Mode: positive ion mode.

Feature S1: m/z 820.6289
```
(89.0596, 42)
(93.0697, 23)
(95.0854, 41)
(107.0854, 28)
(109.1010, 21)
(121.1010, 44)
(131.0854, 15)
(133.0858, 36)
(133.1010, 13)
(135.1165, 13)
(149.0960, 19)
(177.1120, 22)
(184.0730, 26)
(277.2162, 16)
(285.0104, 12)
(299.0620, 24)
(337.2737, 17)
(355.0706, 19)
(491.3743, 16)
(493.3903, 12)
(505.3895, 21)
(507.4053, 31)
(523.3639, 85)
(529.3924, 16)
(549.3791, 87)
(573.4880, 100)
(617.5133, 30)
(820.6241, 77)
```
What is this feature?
Small ions: 149.0960 C10H13O+, 135.1165 C10H15+, 131.0854 C10H11+, 109.1010 C8H13+, 107.0854 C8H11+, 95.0854 C7H11+, 93.0697 C7H9+, 89.0596 C4H9O2+. Often a marker: 89.0596 (polyethylene glycol unit); isomers are possible. No formula scored well. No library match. The spectrum may be mixed. Observed at 7.1 min. Energy setting: 35.

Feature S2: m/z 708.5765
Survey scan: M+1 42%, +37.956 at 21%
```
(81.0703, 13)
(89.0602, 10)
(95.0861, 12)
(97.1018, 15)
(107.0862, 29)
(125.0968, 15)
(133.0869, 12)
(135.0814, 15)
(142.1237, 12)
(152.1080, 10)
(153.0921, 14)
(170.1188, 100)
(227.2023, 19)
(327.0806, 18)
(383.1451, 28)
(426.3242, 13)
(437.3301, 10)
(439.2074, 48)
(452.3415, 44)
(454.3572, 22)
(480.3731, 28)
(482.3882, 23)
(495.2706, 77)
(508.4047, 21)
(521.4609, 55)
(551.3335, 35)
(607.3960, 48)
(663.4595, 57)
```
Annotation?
Best ion formula, uncertain: C38H80N2O7P+. What was isolated is the M+1 isotope of that ion. Observed at 7.1 min. Energy setting: 35.

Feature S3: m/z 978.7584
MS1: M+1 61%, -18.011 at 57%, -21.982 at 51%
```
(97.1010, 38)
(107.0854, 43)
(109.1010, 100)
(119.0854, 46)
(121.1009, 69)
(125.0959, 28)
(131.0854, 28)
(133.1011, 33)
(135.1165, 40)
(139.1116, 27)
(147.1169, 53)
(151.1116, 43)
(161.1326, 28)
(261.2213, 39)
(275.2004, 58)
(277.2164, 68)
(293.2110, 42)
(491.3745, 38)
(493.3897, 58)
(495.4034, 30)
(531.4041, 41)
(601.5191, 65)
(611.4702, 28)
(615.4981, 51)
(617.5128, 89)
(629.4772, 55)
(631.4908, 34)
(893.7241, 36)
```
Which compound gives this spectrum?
Small ions: 161.1326 C12H17+, 151.1116 C10H15O+, 147.1169 C11H15+, 139.1116 C9H15O+, 135.1165 C10H15+, 131.0854 C10H11+, 119.0854 C9H11+, 109.1010 C8H13+, 107.0854 C8H11+, 97.1010 C7H13+. No formula scored well. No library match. Observed at 7.2 min. Energy setting: 35.

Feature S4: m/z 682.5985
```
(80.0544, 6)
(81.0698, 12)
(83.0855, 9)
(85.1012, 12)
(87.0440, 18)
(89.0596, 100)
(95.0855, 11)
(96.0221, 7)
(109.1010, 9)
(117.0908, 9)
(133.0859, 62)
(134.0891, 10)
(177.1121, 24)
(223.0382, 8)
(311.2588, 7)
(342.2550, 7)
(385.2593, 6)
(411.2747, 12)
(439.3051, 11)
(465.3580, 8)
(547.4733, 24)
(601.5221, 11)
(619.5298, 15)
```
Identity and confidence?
C41H80NO6+; most likely C41H76O6 as [M+NH4]+. No structure assigned. (p = 0.85) The spectrum may be mixed. Observed at 7.2 min. Energy setting: 35.
Annotated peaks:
  81.0698 = C6H9+
  83.0855 = C6H11+
  85.1012 = C6H13+
  87.0440 = C4H7O2+
  95.0855 = C7H11+
  109.1010 = C8H13+
  117.0908 = C6H13O2+
  311.2588 = C19H35O3+
  385.2593 = C21H37O6+
  619.5298 = C39H71O5+ loss of C2H9NO

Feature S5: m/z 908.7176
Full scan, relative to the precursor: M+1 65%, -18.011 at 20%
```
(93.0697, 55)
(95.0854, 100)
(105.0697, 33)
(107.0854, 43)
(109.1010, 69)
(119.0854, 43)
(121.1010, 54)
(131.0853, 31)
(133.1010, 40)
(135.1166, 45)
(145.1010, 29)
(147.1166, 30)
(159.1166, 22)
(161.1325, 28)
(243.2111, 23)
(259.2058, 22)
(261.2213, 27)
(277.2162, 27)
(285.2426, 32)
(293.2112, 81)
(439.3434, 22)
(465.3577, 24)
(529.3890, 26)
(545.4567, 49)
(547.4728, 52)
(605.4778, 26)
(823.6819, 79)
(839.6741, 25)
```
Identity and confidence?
Small ions: 161.1325 C12H17+, 159.1166 C12H15+, 147.1166 C11H15+, 145.1010 C11H13+, 135.1166 C10H15+, 131.0853 C10H11+, 119.0854 C9H11+, 109.1010 C8H13+, 107.0854 C8H11+, 105.0697 C8H9+, 95.0854 C7H11+, 93.0697 C7H9+. No formula scored well. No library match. Observed at 7.2 min. Energy setting: 35.

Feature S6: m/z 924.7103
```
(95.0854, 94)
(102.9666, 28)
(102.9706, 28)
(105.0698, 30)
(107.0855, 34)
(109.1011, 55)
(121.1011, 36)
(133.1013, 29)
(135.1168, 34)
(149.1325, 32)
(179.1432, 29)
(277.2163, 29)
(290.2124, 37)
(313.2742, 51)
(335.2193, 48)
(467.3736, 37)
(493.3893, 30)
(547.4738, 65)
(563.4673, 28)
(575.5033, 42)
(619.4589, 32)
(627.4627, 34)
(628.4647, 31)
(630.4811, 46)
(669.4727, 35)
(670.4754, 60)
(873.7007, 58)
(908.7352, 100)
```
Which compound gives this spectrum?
Small ions: 149.1325 C11H17+, 135.1168 C10H15+, 109.1011 C8H13+, 107.0855 C8H11+, 105.0698 C8H9+, 95.0854 C7H11+. No formula scored well. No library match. The spectrum may be mixed. Observed at 7.2 min. Energy setting: 35.

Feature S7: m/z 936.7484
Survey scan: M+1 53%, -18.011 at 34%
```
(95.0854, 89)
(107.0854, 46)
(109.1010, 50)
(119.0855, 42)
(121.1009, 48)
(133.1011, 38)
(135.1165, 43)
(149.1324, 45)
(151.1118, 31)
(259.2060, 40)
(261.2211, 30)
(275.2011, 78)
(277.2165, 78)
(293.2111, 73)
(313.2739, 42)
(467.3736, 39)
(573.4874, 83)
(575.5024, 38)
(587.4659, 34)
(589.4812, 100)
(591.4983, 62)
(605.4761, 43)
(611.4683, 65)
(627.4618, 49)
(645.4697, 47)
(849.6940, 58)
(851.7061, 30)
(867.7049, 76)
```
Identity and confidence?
Best ion formula, uncertain: C55H102NO10+. (p = 0.65). Observed at 7.2 min. Energy setting: 35.
Annotated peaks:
  95.0854 = C7H11+
  107.0854 = C8H11+
  109.1010 = C8H13+
  119.0855 = C9H11+
  135.1165 = C10H15+
  149.1324 = C11H17+
  151.1118 = C10H15O+
  259.2060 = C18H27O+
  261.2211 = C18H29O+
  275.2011 = C18H27O2+
  277.2165 = C18H29O2+
  293.2111 = C18H29O3+
  313.2739 = C19H37O3+
  467.3736 = C28H51O5+
  573.4874 = C37H65O4+
  575.5024 = C37H67O4+
  587.4659 = C37H63O5+
  589.4812 = C37H65O5+
  591.4983 = C37H67O5+
  605.4761 = C37H65O6+

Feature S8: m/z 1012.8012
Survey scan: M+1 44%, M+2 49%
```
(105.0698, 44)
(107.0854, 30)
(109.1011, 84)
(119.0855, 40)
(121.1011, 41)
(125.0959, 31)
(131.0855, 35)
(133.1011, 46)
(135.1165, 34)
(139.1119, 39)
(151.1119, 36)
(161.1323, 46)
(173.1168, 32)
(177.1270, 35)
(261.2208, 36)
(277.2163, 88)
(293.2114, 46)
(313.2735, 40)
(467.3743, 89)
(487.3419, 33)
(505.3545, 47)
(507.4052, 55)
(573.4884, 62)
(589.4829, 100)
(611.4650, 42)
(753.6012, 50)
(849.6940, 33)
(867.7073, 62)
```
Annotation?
Best ion formula, uncertain: C58H110NO12+. This scan alone may not settle the call. (p = 0.75). Observed at 7.2 min. Energy setting: 35.
Annotated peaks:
  105.0698 = C8H9+
  107.0854 = C8H11+
  109.1011 = C8H13+
  119.0855 = C9H11+
  125.0959 = C8H13O+
  131.0855 = C10H11+
  135.1165 = C10H15+
  139.1119 = C9H15O+
  151.1119 = C10H15O+
  161.1323 = C12H17+
  173.1168 = C9H17O3+
  177.1270 = C12H17O+
  261.2208 = C18H29O+
  277.2163 = C18H29O2+
  293.2114 = C18H29O3+
  313.2735 = C19H37O3+
  467.3743 = C28H51O5+
  487.3419 = C30H47O5+
  507.4052 = C31H55O5+
  573.4884 = C37H65O4+
  589.4829 = C37H65O5+
  849.6940 = C55H93O6+ loss of C3H17NO6

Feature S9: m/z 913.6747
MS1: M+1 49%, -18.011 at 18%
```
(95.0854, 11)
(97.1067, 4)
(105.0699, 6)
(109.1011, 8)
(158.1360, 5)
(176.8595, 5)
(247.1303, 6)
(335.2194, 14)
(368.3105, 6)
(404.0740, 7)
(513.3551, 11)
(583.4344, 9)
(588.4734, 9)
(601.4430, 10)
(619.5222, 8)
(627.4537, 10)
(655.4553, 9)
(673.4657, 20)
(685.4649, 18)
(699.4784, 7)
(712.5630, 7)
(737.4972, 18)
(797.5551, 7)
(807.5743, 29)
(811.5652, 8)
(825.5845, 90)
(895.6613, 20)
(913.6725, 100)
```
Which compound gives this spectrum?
Precursor loses H2O to 895.6613. Small ions: 109.1011 C8H13+, 105.0699 C8H9+, 95.0854 C7H11+. No formula scored well. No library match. Observed at 7.2 min. Energy setting: 35.

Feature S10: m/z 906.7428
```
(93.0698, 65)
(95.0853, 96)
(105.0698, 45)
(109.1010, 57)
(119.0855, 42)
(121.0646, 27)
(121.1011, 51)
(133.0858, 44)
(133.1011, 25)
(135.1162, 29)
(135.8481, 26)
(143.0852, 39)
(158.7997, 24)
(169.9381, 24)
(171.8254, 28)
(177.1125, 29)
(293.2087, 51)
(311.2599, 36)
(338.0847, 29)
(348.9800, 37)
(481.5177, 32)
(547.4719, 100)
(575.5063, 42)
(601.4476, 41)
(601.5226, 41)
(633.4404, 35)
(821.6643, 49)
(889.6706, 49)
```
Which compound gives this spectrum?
Small ions: 143.0852 C11H11+, 135.1162 C10H15+, 119.0855 C9H11+, 109.1010 C8H13+, 105.0698 C8H9+, 95.0853 C7H11+, 93.0698 C7H9+. No formula scored well. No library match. Observed at 7.2 min. Energy setting: 35.

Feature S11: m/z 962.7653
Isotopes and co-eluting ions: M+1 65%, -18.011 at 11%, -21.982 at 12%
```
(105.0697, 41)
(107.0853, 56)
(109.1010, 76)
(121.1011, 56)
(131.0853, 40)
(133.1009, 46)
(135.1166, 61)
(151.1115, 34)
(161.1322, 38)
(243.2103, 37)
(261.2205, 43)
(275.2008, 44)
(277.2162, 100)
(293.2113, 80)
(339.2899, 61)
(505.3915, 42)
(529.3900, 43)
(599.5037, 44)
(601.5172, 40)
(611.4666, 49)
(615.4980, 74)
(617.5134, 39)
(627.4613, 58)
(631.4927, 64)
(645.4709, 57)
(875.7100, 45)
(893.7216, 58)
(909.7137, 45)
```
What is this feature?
Small ions: 161.1322 C12H17+, 135.1166 C10H15+, 131.0853 C10H11+, 109.1010 C8H13+, 107.0853 C8H11+, 105.0697 C8H9+. No formula scored well. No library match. Observed at 7.2 min. Energy setting: 35.

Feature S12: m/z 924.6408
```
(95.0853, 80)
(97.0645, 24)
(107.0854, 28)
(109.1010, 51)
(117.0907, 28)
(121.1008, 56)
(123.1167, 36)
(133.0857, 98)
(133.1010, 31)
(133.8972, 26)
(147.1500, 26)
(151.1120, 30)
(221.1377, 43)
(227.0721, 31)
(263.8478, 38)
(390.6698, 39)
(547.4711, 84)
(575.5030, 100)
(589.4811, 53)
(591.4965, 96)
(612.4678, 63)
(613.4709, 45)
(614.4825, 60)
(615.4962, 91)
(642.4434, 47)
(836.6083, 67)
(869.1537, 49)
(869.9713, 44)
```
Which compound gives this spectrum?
Small ions: 151.1120 C10H15O+, 123.1167 C9H15+, 109.1010 C8H13+, 107.0854 C8H11+, 95.0853 C7H11+. No formula scored well. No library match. The spectrum may be mixed. Observed at 7.2 min. Energy setting: 35.

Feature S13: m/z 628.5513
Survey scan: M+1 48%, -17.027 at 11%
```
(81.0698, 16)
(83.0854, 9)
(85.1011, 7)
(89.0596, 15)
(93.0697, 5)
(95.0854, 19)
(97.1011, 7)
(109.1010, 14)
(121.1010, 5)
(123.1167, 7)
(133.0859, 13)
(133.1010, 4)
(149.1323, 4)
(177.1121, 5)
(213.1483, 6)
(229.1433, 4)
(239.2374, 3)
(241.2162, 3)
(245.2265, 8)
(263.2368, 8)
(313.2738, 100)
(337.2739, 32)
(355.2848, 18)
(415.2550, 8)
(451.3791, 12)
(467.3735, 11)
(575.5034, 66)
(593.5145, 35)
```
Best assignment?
C37H74NO6+; most likely C37H70O6 as [M+NH4]+. No structure assigned. (p = 0.99). Observed at 7.2 min. Energy setting: 35.
Annotated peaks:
  81.0698 = C6H9+
  83.0854 = C6H11+
  85.1011 = C6H13+
  93.0697 = C7H9+
  95.0854 = C7H11+
  97.1011 = C7H13+
  109.1010 = C8H13+
  123.1167 = C9H15+
  213.1483 = C12H21O3+
  245.2265 = C18H29+
  263.2368 = C18H31O+
  313.2738 = C19H37O3+
  337.2739 = C21H37O3+
  355.2848 = C21H39O4+
  575.5034 = C37H67O4+ loss of 2 H2O + NH3
  593.5145 = C37H69O5+ loss of H2O + NH3

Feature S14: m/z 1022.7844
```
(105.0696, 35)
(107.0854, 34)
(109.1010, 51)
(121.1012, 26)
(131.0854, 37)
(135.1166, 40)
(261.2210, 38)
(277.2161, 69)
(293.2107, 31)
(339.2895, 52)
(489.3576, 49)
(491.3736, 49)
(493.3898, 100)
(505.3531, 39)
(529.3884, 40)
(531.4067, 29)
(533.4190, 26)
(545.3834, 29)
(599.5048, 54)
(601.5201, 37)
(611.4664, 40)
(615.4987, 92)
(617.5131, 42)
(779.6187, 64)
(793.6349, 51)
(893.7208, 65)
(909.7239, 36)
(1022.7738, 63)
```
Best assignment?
Small ions: 135.1166 C10H15+, 131.0854 C10H11+, 109.1010 C8H13+, 107.0854 C8H11+, 105.0696 C8H9+. No formula scored well. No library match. The spectrum may be mixed. Observed at 7.2 min. Energy setting: 35.

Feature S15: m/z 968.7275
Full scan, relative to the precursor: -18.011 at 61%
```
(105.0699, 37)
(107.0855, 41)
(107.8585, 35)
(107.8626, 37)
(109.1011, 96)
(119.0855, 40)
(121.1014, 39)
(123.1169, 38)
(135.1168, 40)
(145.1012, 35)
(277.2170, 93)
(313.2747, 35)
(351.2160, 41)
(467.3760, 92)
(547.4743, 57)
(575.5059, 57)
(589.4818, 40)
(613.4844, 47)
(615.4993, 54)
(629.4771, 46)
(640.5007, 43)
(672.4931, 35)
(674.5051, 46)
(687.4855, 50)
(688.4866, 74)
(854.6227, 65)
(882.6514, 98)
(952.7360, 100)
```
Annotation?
Small ions: 145.1012 C11H13+, 135.1168 C10H15+, 123.1169 C9H15+, 119.0855 C9H11+, 109.1011 C8H13+, 107.0855 C8H11+, 105.0699 C8H9+. No formula scored well. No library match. Observed at 7.2 min. Energy setting: 35.

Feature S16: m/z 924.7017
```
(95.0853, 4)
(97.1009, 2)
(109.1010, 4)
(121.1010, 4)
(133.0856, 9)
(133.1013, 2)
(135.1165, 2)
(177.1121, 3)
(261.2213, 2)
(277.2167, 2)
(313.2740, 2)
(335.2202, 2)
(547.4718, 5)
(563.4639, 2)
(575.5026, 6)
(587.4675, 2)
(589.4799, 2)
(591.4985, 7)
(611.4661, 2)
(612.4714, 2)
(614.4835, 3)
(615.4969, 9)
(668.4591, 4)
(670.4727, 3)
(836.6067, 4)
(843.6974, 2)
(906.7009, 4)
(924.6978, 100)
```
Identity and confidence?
Small ions: 135.1165 C10H15+, 109.1010 C8H13+, 97.1009 C7H13+, 95.0853 C7H11+. No formula scored well. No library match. The spectrum may be mixed. Observed at 7.2 min. Energy setting: 35.

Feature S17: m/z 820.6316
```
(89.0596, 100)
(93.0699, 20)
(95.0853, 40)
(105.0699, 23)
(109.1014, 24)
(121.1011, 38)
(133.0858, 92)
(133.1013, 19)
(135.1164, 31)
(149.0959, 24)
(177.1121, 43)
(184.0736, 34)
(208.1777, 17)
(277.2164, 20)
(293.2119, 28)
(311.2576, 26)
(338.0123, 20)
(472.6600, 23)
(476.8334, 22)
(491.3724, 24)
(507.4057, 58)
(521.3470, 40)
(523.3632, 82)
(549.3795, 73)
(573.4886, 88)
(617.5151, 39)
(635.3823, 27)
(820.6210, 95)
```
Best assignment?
Small ions: 135.1164 C10H15+, 109.1014 C8H13+, 105.0699 C8H9+, 95.0853 C7H11+, 93.0699 C7H9+, 89.0596 C4H9O2+. Often a marker: 89.0596 (polyethylene glycol unit); isomers are possible. No formula scored well. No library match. Observed at 7.3 min. Energy setting: 35.

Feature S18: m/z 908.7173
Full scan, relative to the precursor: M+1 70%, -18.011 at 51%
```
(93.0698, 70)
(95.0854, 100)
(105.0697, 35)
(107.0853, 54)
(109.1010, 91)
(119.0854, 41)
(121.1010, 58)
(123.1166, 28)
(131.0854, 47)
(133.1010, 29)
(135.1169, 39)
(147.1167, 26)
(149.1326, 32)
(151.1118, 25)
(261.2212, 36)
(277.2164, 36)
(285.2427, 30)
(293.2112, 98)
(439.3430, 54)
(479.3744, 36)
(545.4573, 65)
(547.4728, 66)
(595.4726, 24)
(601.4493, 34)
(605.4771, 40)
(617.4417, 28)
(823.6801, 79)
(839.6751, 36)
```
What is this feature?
Small ions: 151.1118 C10H15O+, 149.1326 C11H17+, 147.1167 C11H15+, 135.1169 C10H15+, 131.0854 C10H11+, 123.1166 C9H15+, 119.0854 C9H11+, 109.1010 C8H13+, 107.0853 C8H11+, 105.0697 C8H9+, 95.0854 C7H11+, 93.0698 C7H9+. No formula scored well. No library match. Observed at 7.3 min. Energy setting: 35.

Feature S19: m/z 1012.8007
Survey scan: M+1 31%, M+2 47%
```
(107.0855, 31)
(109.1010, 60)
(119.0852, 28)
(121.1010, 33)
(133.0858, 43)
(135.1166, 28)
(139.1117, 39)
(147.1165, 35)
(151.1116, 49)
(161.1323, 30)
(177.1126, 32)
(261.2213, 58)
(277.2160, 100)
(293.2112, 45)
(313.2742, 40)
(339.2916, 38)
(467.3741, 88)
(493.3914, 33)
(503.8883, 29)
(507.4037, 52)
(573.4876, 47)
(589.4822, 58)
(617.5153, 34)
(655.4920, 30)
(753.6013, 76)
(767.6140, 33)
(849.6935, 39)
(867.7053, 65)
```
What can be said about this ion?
Best ion formula, uncertain: C58H110NO12+. This scan alone may not settle the call. (p = 0.75). Observed at 7.3 min. Energy setting: 35.
Annotated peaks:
  107.0855 = C8H11+
  109.1010 = C8H13+
  119.0852 = C9H11+
  135.1166 = C10H15+
  139.1117 = C9H15O+
  147.1165 = C11H15+
  151.1116 = C10H15O+
  161.1323 = C12H17+
  261.2213 = C18H29O+
  277.2160 = C18H29O2+
  293.2112 = C18H29O3+
  313.2742 = C19H37O3+
  339.2916 = C24H37N+•
  467.3741 = C28H51O5+
  493.3914 = C33H51NO2+•
  507.4037 = C31H55O5+
  573.4876 = C37H65O4+
  589.4822 = C37H65O5+
  617.5153 = C39H69O5+
  849.6935 = C55H93O6+ loss of C3H17NO6
  867.7053 = C55H95O7+ loss of C3H15NO5

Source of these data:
Organism or sample type: Homo sapiens
Instrument: Obitrap ID-X Tribrid
Sample: material: tibial bone; time: 2-10 days (fresh, pre-placement); clinical group: deceased body donor; decomposition stage: Fresh; method: reversed-phase C18, positive ESI, lipidomics
Project: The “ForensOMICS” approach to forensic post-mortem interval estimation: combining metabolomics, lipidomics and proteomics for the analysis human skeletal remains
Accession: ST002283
